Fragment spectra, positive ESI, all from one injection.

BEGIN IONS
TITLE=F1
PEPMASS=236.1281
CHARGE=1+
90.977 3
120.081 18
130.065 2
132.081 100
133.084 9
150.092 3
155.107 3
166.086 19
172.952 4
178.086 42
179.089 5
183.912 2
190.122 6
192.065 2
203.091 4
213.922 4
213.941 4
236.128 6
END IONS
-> Likely 2-(3-oxobutylamino)-3-phenylpropanoic acid, CC(=O)CCNC(Cc1ccccc1)C(=O)O (C13H17NO3, [M+H]+). Observed at 62 s.
Candidates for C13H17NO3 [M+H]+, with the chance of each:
- 2-(3-oxobutylamino)-3-phenylpropanoic acid, CC(=O)CCNC(Cc1ccccc1)C(=O)O: 71%
- other: 29%

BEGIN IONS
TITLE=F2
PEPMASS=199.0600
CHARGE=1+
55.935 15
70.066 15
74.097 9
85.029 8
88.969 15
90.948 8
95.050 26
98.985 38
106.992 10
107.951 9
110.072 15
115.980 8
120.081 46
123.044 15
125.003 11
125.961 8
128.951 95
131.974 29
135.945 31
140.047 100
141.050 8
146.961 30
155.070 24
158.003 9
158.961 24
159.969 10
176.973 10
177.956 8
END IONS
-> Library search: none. No confident formula. Precursor loses CO2 to 155.070. Fragments with one fitting formula: 155.070 C8H11O3+, 123.044 C7H7O2+, 120.081 C8H10N+, 95.050 C6H7O+, 85.029 C4H5O2+. Observed at 63 s.

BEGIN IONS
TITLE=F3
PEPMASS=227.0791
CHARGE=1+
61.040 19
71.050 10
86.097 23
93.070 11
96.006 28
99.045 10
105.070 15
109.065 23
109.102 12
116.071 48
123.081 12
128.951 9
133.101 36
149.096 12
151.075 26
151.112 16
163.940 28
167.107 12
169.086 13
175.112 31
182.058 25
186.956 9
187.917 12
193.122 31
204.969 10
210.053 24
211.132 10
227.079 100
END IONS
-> Fragments: 151.075 C9H11O2+, 116.071 C5H10NO2+, 96.006 C2H3NNaO2+. Tentatively Tryptophan, NC(Cc1c[nH]c2ccccc12)C(=O)O (C11H12N2O2, [M+Na]+). Observed at 64 s.
Candidates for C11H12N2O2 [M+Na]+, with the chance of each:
- Tryptophan, NC(Cc1c[nH]c2ccccc12)C(=O)O: 63%
- other: 37%

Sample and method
Organism: Homo sapiens
Mass spectrometer: Q Exactive
Study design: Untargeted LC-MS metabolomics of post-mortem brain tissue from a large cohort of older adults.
Material: brain tissue
Dataset: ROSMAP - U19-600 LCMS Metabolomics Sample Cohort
Tags: brain
MassIVE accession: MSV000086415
